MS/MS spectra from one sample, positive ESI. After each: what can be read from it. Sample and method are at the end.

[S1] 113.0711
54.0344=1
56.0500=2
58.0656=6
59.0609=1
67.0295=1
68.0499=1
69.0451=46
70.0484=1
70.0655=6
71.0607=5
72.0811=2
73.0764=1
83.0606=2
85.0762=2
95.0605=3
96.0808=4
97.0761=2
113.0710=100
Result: Likely formula C5H8N2O ([M+H]+, ion C5H9N2O+). (p = 0.85). tR 8.1 min.
Structure candidates for C5H8N2O [M+H]+, most likely first: OCCn1ccnc1, p=18%; not listed, p=82%
Annotated peaks: m/z 58.0656 C3H8N+; m/z 69.0451 C3H5N2+; m/z 70.0655 C4H8N+; m/z 71.0607 C3H7N2+; m/z 95.0605 C5H7N2+; m/z 113.0710 C5H9N2O+ (precursor)

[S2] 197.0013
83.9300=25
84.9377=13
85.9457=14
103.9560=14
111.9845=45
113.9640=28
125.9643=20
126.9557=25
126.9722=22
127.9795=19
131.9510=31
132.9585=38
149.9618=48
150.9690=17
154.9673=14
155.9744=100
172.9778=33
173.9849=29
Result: Reads as inorganic or metal-containing ion. A better scan would help confirm this. (p = 0.78). tR 9.0 min.

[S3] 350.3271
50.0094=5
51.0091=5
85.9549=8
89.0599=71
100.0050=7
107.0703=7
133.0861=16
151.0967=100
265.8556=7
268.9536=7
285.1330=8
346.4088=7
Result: [M+NH4]+ of C19H40O4; probably 2-[2-(2-tridecoxyethoxy)ethoxy]ethanol, CCCCCCCCCCCCCOCCOCCOCCO or a near isomer. (p = 0.71). tR 7.5 min.
Structure candidates for C19H40O4 [M+NH4]+, most likely first: 2-[2-(2-tridecoxyethoxy)ethoxy]ethanol, CCCCCCCCCCCCCOCCOCCOCCO, p=71%; not listed, p=29%
Annotated peaks: m/z 107.0703 C4H11O3+; m/z 151.0967 C6H15O4+

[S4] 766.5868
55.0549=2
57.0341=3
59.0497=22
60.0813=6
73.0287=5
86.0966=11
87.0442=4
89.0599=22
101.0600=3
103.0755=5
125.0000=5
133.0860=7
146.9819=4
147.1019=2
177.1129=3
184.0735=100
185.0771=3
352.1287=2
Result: By mass alone: 89.0599 C4H9O2+, 86.0966 C5H12N+, 60.0813 C3H10N+, 59.0497 C3H7O+. Possible markers: 89.0599 (polyethylene glycol unit). tR 7.1 min.

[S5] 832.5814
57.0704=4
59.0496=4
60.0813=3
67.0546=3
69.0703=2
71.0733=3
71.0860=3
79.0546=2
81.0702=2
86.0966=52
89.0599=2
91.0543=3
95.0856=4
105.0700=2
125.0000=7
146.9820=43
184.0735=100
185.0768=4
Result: Tentative composition C46H84NNaO8P+. Likely class: Glycerophospholipids. (p = 0.81). tR 7.3 min.
Annotated peaks: m/z 86.0966 C5H12N+; m/z 95.0856 C7H11+; m/z 146.9820 C2H5NaO4P+

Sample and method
MS platform: Q Exactive
Run type: blank
Method: C18 positive mode DDA Q Exactive
Title: Maternal Infant Mouse Antibiotics
MassIVE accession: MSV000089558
